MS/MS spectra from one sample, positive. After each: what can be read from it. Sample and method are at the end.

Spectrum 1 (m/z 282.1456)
top, over 50%: [163.050 [C8H7N2O2+ (C5H13NO2 lost)] 219.113 [C12H15N2O2+ (CH5NO2 lost)]]
high, 20 to 50%: [181.061 [C8H9N2O3+ (C5H11NO lost)]]
mid, 5 to 20%: [70.066 [C4H8N+] 86.097 [C5H12N+ (C8H8N2O4 lost)] 151.050 [C7H7N2O2+ (C6H13NO2 lost)] 152.034 [C7H6NO3+ (C6H14N2O lost)] 177.066 [C9H9N2O2+ (C4H11NO2 lost)] 190.122 194.117 [C11H16NO2+ (C2H4N2O2 lost)] 208.134 [C12H18NO2+ (CH2N2O2 lost)] 236.127 254.138 265.118 [C13H17N2O4+ (NH3 lost)]]
low, up to 5%: [69.071 83.118 94.066 110.098 138.055 [C7H8NO2+ (C6H12N2O2 lost)] 148.112]
Result: Likely formula C13H19N3O4 ([M+H]+, ion C13H20N3O4+). Likely class: Carboxylic acids and derivatives. (p = 0.75). tR 111 s.

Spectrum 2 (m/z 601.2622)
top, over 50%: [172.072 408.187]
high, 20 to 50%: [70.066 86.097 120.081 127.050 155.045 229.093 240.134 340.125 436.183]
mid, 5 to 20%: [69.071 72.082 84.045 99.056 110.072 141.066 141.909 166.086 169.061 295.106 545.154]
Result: By mass alone: 172.072 C6H10N3O3+, 169.061 C7H9N2O3+, 155.045 C6H7N2O3+, 141.066 C6H9N2O2+, 127.050 C5H7N2O2+, 120.081 C8H10N+, 110.072 C5H8N3+, 99.056 C4H7N2O+, 86.097 C5H12N+, 84.045 C4H6NO+. Possible markers: 120.081 (phenylalanine immonium), 86.097 (leucine or isoleucine immonium). tR 113 s.

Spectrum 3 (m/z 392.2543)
top, over 50%: [86.097 [C5H12N+] 120.081 [C8H10N+]]
high, 20 to 50%: [233.165 [C14H21N2O+ (C7H13NO3 lost)] 261.160 [C15H21N2O2+ (C6H13NO2 lost)]]
mid, 5 to 20%: [135.117 [C10H15+] 279.170 [C15H23N2O3+ (C6H11NO lost)]]
low, up to 5%: [70.066 72.081 [C4H10N+] 85.029 125.060 [C7H9O2+] 149.024 177.002 208.121 217.922 257.948 262.832 351.894]
Result: Tentatively Leu-Phe-Ile, CCC(C)C(NC(=O)C(Cc1ccccc1)NC(=O)C(N)CC(C)C)C(=O)O or a related isomer (C21H33N3O4, [M+H]+). (p = 0.53). tR 116 s.
Candidates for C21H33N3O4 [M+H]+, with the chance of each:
Ile-Phe-Ile, CCC(C)C(N)C(=O)NC(Cc1ccccc1)C(=O)NC(C(=O)O)C(C)CC 9%
Leu-Phe-Ile, CCC(C)C(NC(=O)C(Cc1ccccc1)NC(=O)C(N)CC(C)C)C(=O)O 7%
Leu-Phe-Leu, CC(C)CC(N)C(=O)NC(Cc1ccccc1)C(=O)NC(CC(C)C)C(=O)O 5%
Ile-Phe-Leu, CCC(C)C(N)C(=O)NC(Cc1ccccc1)C(=O)NC(CC(C)C)C(=O)O 3%
other 76%

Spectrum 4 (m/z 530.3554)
top, over 50%: [86.097 [C5H12N+]]
high, 20 to 50%: [157.134 [C8H17N2O+] 185.129 [C9H17N2O2+]]
mid, 5 to 20%: [70.066 [C4H8N+] 74.061 [C3H8NO+] 187.144 [C9H19N2O2+] 215.139 [C10H19N2O3+] 233.150 [C10H21N2O4+] 298.213 [C15H28N3O3+] 346.234 [C16H32N3O5+ (C9H16N2O2 lost)] 399.261 [C19H35N4O5+ (C6H13NO2 lost)] 512.345 [C25H46N5O6+ (H2O lost)] 530.354 [precursor]]
low, up to 5%: [72.081 [C4H10N+] 120.082 132.102 [C6H14NO2+] 142.123 [C8H16NO+] 152.107 197.128 [C10H17N2O2+] 253.190 328.223 [C16H30N3O4+] 381.246]
Result: Likely formula C25H47N5O7 ([M+H]+, ion C25H48N5O7+). Likely class: Carboxylic acids and derivatives. (p = 0.88). tR 116 s.

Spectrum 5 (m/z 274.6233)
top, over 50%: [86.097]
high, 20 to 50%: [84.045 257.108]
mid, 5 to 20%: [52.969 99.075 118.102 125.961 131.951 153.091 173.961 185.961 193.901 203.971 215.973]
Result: Unassigned. tR 118 s.

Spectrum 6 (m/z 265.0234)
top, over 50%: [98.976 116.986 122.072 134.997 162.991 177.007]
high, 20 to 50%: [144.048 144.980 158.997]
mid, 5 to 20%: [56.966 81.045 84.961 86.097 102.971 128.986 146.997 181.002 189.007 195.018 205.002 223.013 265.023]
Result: Losses from the precursor: C2H2O to 223.013, C2H4O2 to 205.002, C6H12O6 to 84.961. By mass alone: 81.045 C4H5N2+. tR 122 s.

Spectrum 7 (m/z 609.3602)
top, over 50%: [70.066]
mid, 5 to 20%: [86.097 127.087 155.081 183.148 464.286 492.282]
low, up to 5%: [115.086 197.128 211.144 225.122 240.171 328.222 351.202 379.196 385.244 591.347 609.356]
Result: By mass alone: 127.087 C6H11N2O+, 86.097 C5H12N+, 70.066 C4H8N+. Possible markers: 70.066 (proline immonium). tR 127 s.

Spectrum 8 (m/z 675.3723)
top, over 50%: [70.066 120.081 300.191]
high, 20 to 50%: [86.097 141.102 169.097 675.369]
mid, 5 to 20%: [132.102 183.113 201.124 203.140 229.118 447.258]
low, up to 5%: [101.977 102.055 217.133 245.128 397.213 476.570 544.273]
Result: By mass alone: 120.081 C8H10N+, 86.097 C5H12N+, 70.066 C4H8N+. Possible markers: 120.081 (phenylalanine immonium), 86.097 (leucine or isoleucine immonium), 70.066 (proline immonium). tR 130 s.

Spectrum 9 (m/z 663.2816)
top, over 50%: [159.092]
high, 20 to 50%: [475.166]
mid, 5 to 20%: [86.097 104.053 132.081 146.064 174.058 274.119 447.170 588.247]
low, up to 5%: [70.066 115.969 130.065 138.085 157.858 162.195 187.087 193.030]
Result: By mass alone: 159.092 C10H11N2+, 132.081 C9H10N+, 86.097 C5H12N+. Possible markers: 159.092 (tryptophan immonium). tR 133 s.

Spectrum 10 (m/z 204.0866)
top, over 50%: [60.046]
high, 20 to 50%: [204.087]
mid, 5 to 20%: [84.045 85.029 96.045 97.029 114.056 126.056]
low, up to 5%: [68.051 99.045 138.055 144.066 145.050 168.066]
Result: Ion formula C8H14NO5+; adduct and structure open. A better scan would help confirm this. tR 138 s.

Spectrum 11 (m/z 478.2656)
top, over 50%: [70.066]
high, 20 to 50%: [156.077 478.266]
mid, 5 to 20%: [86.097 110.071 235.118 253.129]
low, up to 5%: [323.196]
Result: By mass alone: 156.077 C6H10N3O2+, 110.071 C5H8N3+, 86.097 C5H12N+, 70.066 C4H8N+. Possible markers: 110.071 (histidine immonium), 70.066 (proline immonium). tR 139 s.

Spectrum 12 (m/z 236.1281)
top, over 50%: [82.066 [C5H8N+ (C8H10O3 lost)] 148.112 [C10H14N+ (C3H4O3 lost)]]
high, 20 to 50%: [67.055 [C5H7+ (C8H11NO3 lost)] 95.050 [C6H7O+ (C7H11NO2 lost)] 110.060 [C6H8NO+ (C7H10O2 lost)] 127.076 [C7H11O2+ (C6H7NO lost)] 152.071 [C8H10NO2+ (C5H8O lost)] 176.107 [C11H14NO+ (C2H4O2 lost)] 208.133 [C12H18NO2+ (CO lost)]]
mid, 5 to 20%: [83.050 [C5H7O+ (C8H11NO2 lost)] 99.081 [C6H11O+ (C7H7NO2 lost)] 105.034 [C7H5O+ (C6H13NO2 lost)] 108.081 [C7H10N+ (C6H8O3 lost)] 124.076 [C7H10NO+ (C6H8O2 lost)] 135.081 [C9H11O+ (C4H7NO2 lost)] 209.117 [C12H17O3+ (HCN lost)] 236.128 [precursor]]
low, up to 5%: [69.071 [C5H9+ (C8H9NO3 lost)] 94.066 [C6H8N+ (C7H10O3 lost)] 131.086 [C10H11+ (C3H7NO3 lost)] 133.089 180.065]
Result: Likely formula C13H17NO3 ([M+H]+, ion C13H18NO3+). (p = 0.86). tR 145 s.

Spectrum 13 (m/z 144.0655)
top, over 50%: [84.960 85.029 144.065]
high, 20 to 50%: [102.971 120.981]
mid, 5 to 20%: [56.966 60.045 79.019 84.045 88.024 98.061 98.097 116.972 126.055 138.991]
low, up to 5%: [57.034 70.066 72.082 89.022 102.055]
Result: Ion formula C6H10NO3+; adduct and structure open. This ion alone may not settle the call. Much of the strong signal is not assigned to this ion. tR 147 s.

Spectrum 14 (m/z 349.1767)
top, over 50%: [120.081 [C8H10N+]]
high, 20 to 50%: [166.086 [C9H12NO2+ (C9H13NO3 lost)]]
mid, 5 to 20%: [86.097 [C5H12N+] 156.103 [C8H14NO2+ (C10H11NO3 lost)]]
low, up to 5%: [69.071 100.040 119.102 139.954 210.765 249.193 273.284 332.065]
Result: Likely formula C18H24N2O5 ([M+H]+, ion C18H25N2O5+). Likely class: Carboxylic acids and derivatives. (p = 0.89). tR 155 s.

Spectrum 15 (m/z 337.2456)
top, over 50%: [337.245 [precursor]]
high, 20 to 50%: [126.052 [C4H9NNaO2+] 212.201 [C13H26NO+ from *CCCNC(=O)CCCCCCCCC] 234.182 [C13H25NNaO+ (C4H9NO2 lost)] 279.240 [C15H32N2NaO+ from *[N+](C)(C)CCCNC(=O)CCCCCCCCC]]
low, up to 5%: [63.070 90.997 118.136 156.160]
Result: [M+Na]+ of C17H34N2O3, probably 2-[3-(decanoylamino)propyl-dimethylazaniumyl]acetate, CCCCCCCCCC(=O)NCCC[N+](C)(C)CC(=O)[O-]. (p = 0.72). tR 161 s.
Candidates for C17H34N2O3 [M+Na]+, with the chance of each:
2-[3-(decanoylamino)propyl-dimethylazaniumyl]acetate, CCCCCCCCCC(=O)NCCC[N+](C)(C)CC(=O)[O-] 72%
other 28%

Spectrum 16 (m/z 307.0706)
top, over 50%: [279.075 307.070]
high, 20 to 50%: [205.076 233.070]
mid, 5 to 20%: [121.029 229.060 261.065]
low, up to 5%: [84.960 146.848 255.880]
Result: Losses from the precursor: CO to 279.075, CH2O2 to 261.065, C2H2O3 to 233.070. Tentative formulas, best first: C9H15N4O6S+ (score 0.41, explains 81%); C13H17NaO5P+ (score 0.16, explains 81%). tR 176 s.

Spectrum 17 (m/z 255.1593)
top, over 50%: [195.138 [C12H19O2+ (C2H4O2 lost)]]
mid, 5 to 20%: [57.071 [C4H9+ (C10H14O4 lost)] 95.086 [C7H11+ (C7H12O4 lost)] 109.102 [C8H13+ (C6H10O4 lost)] 137.096 [C9H13O+ (C5H10O3 lost)] 139.076 [C8H11O2+ (C6H12O2 lost)] 149.133 [C11H17+ (C3H6O4 lost)] 151.148 [C11H19+ (C3H4O4 lost)] 185.070 223.088 255.160 [precursor]]
low, up to 5%: [125.096 [C8H13O+ (C6H10O3 lost)] 167.143 [C11H19O+ (C3H4O3 lost)]]
Result: Likely formula C14H22O4 ([M+H]+, ion C14H23O4+). (p = 0.89). tR 185 s.

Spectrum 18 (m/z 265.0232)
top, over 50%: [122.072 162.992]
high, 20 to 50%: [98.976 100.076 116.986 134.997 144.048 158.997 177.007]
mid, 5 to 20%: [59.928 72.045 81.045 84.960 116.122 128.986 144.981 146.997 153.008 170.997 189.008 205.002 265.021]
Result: Losses from the precursor: C6H12O6 to 84.960. By mass alone: 100.076 C5H10NO+, 81.045 C4H5N2+. tR 188 s.

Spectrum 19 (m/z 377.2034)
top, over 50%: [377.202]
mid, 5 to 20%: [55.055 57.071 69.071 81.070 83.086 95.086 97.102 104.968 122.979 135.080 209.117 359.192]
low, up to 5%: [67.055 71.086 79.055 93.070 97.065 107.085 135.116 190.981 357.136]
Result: By mass alone: 107.085 C8H11+, 97.102 C7H13+, 97.065 C6H9O+, 95.086 C7H11+, 93.070 C7H9+, 83.086 C6H11+, 81.070 C6H9+, 79.055 C6H7+, 71.086 C5H11+, 67.055 C5H7+, 57.071 C4H9+, 55.055 C4H7+. tR 195 s.

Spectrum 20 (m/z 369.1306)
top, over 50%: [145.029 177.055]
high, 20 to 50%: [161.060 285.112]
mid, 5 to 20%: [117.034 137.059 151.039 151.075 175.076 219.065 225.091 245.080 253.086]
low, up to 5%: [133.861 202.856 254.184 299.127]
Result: No annotation. tR 209 s.

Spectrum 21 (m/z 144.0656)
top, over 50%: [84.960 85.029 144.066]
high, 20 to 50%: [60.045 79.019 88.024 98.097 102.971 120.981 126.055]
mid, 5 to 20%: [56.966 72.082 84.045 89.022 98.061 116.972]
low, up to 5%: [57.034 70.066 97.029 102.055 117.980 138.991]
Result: Ion formula C6H10NO3+; adduct and structure open. This ion alone may not settle the call. tR 209 s.

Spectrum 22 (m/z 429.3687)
top, over 50%: [116.071 [C5H10NO2+] 429.369 [precursor]]
high, 20 to 50%: [70.066 [C4H8N+]]
mid, 5 to 20%: [60.082 [C3H10N+] 71.050 [C4H7O+] 74.024 [C2H4NO2+] 88.076 [C4H10NO+] 112.076 [C6H10NO+] 158.082 [C7H12NO3+] 352.284 [C21H38NO3+ (C3H11NO lost)] 370.296 [C21H40NO4+ (C3H9N lost)]]
low, up to 5%: [55.055 [C4H7+] 69.071 [C5H9+] 72.082 [C4H10N+] 79.931 83.086 [C6H11+] 97.102 [C7H13+] 105.878 147.183 199.888]
Result: Tentative composition C24H49N2O4+. Likely class: Carboxylic acids and derivatives. (p = 0.70). tR 237 s.

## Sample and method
Source: Solanum tuberosum
Instrument: Orbitrap
Study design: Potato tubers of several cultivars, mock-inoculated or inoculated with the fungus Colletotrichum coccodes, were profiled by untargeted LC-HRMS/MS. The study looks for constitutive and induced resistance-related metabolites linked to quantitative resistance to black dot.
Extract: methanol with 1% acetic acid
Material: tuber skin (periderm)
Tags: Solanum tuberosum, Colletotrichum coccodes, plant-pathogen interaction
